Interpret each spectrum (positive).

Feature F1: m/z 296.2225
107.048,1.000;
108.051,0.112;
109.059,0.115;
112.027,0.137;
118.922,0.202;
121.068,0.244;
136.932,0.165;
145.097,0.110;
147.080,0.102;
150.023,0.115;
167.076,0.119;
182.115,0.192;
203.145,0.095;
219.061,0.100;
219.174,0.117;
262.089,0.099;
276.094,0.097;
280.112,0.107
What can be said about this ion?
C17H30NO3+; most likely C17H29NO3 as [M+H]+. No structure assigned. Much of the strong signal is not assigned to this ion. tR 6.5 min.

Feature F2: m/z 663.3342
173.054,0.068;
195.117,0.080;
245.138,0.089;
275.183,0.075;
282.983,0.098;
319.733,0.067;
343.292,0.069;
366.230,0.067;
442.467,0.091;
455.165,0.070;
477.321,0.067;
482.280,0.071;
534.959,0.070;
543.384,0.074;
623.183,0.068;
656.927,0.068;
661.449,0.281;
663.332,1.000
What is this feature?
By mass alone: 173.054 C6H9N2O4+. tR 7.1 min.

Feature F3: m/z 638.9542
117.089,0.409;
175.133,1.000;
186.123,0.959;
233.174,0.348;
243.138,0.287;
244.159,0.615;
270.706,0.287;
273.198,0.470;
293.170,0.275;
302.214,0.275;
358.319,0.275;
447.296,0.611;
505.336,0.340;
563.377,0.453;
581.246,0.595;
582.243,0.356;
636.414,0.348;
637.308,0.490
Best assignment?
Unassigned. tR 8.7 min.

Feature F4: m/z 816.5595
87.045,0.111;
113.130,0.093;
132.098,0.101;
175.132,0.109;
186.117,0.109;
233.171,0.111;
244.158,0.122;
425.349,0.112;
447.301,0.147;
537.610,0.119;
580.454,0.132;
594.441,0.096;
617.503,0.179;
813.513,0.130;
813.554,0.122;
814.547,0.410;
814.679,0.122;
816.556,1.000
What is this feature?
By mass alone: 87.045 C4H7O2+. tR 10.4 min.

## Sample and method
Species named by the depositors: Homo sapiens
Acquired on: maXis
Study design: Clinical bacterial isolates from cystic fibrosis patients were grown on Todd Hewitt agar and profiled by LC-MS. Runs include isolates of several species plus blanks and mixed controls.
Preparation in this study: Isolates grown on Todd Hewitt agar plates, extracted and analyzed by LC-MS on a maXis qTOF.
Medium: Todd Hewitt agar
Material: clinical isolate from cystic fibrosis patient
Dataset: CF Strains Todd Hewitt Agar
Accession: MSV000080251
